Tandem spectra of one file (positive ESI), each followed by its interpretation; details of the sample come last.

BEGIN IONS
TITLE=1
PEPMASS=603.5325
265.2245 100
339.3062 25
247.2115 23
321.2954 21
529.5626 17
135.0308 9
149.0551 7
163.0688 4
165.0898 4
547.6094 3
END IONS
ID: Best ion formula, uncertain: C39H71O4+. Much of the strong signal is not assigned to this ion. Retention 72.0 min.

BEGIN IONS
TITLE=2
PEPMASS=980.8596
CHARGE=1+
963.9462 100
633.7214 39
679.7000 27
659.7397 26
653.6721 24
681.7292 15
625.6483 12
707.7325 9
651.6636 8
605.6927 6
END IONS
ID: The ion is C63H114NO6+. A better scan would help confirm this. Retention 71.9 min.

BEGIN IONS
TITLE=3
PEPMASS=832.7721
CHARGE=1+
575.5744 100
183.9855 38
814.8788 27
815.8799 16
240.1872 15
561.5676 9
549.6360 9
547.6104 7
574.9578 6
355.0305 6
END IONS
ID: Best ion formula, uncertain: C53H102NO5+. (p = 0.54). Retention 71.7 min.
Peaks:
  m/z 575.5744 C39H75O2+
  m/z 549.6360 C39H81+
  m/z 240.1872 C18H24+•

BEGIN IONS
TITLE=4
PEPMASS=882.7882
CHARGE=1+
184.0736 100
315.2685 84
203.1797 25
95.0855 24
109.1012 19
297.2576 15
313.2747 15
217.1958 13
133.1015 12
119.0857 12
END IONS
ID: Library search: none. No confident formula. By mass alone: 133.1015 C10H13+, 119.0857 C9H11+, 109.1012 C8H13+, 95.0855 C7H11+. Retention 71.1 min.

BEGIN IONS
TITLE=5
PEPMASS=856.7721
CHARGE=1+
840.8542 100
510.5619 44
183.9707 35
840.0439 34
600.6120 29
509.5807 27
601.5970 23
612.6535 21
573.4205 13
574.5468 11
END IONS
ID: Best ion formula, uncertain: C55H102NO5+. A better scan would help confirm this. Retention 71.1 min.

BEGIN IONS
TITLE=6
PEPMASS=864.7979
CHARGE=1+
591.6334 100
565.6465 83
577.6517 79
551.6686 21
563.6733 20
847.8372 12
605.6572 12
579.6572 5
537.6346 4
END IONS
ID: Best ion formula, uncertain: C54H106NO6+. A better scan would help confirm this. (p = 0.72). Retention 71.5 min.

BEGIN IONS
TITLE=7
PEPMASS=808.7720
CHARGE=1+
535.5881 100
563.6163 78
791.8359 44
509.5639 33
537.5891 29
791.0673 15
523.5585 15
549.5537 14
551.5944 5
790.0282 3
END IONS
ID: Best ion formula, uncertain: C51H102NO5+. A better scan would help confirm this. Retention 71.7 min.

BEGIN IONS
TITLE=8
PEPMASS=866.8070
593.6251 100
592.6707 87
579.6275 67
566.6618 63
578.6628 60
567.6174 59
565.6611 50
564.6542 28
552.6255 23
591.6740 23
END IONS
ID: Best ion formula, uncertain: C54H106NO6+. What was isolated is the M+2 isotope of that ion. Retention 71.6 min.

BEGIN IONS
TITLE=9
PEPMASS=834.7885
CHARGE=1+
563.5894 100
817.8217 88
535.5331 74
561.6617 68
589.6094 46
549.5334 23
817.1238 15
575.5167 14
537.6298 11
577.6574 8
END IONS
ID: Best ion formula, uncertain: C53H104NO5+. A better scan would help confirm this. Retention 71.8 min.

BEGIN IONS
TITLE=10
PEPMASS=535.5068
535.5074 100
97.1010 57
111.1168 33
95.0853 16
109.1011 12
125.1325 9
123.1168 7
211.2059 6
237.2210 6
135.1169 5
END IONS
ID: Best ion formula, uncertain: C35H67O3+. (p = 0.58). Retention 71.8 min.
Peaks:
  m/z 535.5074 C35H67O3+ (precursor)
  m/z 237.2210 C16H29O+
  m/z 211.2059 C14H27O+
  m/z 135.1169 C10H15+
  m/z 125.1325 C9H17+
  m/z 123.1168 C9H15+
  m/z 111.1168 C8H15+
  m/z 109.1011 C8H13+
  m/z 97.1010 C7H13+
  m/z 95.0853 C7H11+

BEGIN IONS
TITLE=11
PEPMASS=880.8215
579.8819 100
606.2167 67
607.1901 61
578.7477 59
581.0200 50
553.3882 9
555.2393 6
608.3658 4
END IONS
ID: Best ion formula, uncertain: C55H108NO6+. What was isolated is the M+2 isotope of that ion. Retention 71.9 min.

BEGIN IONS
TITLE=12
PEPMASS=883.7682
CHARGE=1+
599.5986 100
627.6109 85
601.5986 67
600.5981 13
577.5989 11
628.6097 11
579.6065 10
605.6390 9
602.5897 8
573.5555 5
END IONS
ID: The ion is C55H104NaO6+. A better scan would help confirm this. Retention 72.1 min.

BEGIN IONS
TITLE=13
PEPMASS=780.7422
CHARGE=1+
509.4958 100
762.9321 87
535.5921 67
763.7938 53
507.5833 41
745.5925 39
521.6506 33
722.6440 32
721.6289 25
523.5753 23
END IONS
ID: Best ion formula, uncertain: C49H98NO5+. Retention 71.2 min.

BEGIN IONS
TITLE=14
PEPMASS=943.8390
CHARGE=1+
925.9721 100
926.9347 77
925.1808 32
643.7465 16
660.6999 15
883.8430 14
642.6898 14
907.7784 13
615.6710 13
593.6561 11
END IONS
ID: Best ion formula, uncertain: C59H111N2O6+. This ion alone may not settle the call. Retention 71.4 min.

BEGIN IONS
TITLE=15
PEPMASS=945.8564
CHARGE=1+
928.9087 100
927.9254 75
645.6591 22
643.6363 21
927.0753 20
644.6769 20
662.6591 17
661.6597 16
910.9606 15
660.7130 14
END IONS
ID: Best ion formula, uncertain: C59H113N2O6+. This ion alone may not settle the call. Retention 71.9 min.

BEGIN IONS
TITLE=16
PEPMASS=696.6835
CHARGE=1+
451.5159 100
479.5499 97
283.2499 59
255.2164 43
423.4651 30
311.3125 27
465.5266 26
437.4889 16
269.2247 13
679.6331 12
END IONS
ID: Best ion formula, uncertain: C44H90NO4+. A better scan would help confirm this. Much of the strong signal is not assigned to this ion. Retention 71.2 min.

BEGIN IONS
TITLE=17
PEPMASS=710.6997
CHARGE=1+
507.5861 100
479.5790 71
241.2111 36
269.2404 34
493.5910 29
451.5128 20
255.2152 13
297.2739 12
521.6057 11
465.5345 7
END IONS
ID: Best ion formula, uncertain: C45H92NO4+. Retention 71.7 min.

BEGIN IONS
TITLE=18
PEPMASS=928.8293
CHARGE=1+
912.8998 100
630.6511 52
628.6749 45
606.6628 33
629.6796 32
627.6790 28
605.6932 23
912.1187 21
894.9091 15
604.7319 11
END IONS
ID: Best ion formula, uncertain: C59H110NO6+. Retention 71.6 min.

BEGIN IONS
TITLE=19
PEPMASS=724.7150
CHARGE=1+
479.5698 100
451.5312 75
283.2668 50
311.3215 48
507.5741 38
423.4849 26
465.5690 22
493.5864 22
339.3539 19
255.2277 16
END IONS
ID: Best ion formula, uncertain: C46H94NO4+. A better scan would help confirm this. Much of the strong signal is not assigned to this ion. Retention 72.0 min.

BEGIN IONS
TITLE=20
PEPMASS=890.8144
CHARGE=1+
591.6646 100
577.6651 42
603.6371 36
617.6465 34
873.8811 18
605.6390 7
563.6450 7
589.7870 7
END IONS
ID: Best ion formula, uncertain: C56H108NO6+. Retention 71.6 min.

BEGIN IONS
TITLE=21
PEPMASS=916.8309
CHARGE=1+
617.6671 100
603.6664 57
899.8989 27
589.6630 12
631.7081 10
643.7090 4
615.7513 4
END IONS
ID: The ion is C58H110NO6+. Retention 71.7 min.

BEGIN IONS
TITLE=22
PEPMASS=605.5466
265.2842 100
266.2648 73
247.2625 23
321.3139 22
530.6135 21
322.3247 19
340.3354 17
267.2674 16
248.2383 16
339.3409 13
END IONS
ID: The ion is C39H73O4+. A better scan would help confirm this. Retention 71.4 min.

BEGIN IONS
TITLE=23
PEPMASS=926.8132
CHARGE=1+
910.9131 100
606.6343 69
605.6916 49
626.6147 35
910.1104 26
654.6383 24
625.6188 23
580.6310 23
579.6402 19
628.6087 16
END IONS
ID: Best ion formula, uncertain: C59H108NO6+. Retention 71.3 min.

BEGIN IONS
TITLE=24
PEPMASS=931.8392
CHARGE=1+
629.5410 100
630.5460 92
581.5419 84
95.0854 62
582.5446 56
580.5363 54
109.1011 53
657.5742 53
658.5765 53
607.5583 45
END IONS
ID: Best ion formula, uncertain: C58H111N2O6+. This ion alone may not settle the call. (p = 0.51). Retention 71.8 min.
Peaks:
  m/z 658.5765 C42H76NO4+
  m/z 630.5460 C40H72NO4+
  m/z 629.5410 C40H71NO4+•
  m/z 582.5446 C36H72NO4+
  m/z 109.1011 C8H13+
  m/z 95.0854 C7H11+

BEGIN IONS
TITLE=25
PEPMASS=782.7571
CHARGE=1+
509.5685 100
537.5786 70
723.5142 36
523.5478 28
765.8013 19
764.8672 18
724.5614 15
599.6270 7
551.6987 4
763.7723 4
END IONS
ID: Best ion formula, uncertain: C49H100NO5+. Retention 71.8 min.

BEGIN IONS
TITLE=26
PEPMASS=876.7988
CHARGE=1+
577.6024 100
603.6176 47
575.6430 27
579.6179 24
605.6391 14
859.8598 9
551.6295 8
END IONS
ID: The ion is C55H106NO6+. A better scan would help confirm this. Retention 71.6 min.

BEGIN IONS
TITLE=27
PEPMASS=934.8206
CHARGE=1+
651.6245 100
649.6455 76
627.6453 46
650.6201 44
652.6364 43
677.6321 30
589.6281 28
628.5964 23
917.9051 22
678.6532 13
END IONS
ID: Best ion formula, uncertain: C61H108NO5+. A better scan would help confirm this. (p = 0.78). Retention 71.7 min.
Peaks:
  m/z 628.5964 C46H76+•
  m/z 627.6453 C44H83O+
  m/z 589.6281 C41H81O+

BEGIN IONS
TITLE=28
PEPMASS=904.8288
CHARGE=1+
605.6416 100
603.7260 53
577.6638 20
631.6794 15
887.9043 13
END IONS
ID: Best ion formula, uncertain: C57H110NO6+. A better scan would help confirm this. Retention 72.0 min.

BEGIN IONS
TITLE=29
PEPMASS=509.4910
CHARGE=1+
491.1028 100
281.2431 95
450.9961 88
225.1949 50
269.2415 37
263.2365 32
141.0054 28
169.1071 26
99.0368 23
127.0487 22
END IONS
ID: Best ion formula, uncertain: C33H65O3+. A better scan would help confirm this. Much of the strong signal is not assigned to this ion. Retention 71.8 min.

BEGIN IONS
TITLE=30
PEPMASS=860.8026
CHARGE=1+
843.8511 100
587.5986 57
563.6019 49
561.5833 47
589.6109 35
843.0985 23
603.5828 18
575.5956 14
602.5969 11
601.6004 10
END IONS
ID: Best ion formula, uncertain: C55H106NO5+. A better scan would help confirm this. Retention 71.9 min.

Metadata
Organism: Homo sapiens
MS platform: LTQ Orbitrap Velos
Sample metadata: method: lipidomics, positive mode; material: Calu-3 2B4 cells; treatment: MERS-CoV expressing RFP infection; time: 24 hours
Title: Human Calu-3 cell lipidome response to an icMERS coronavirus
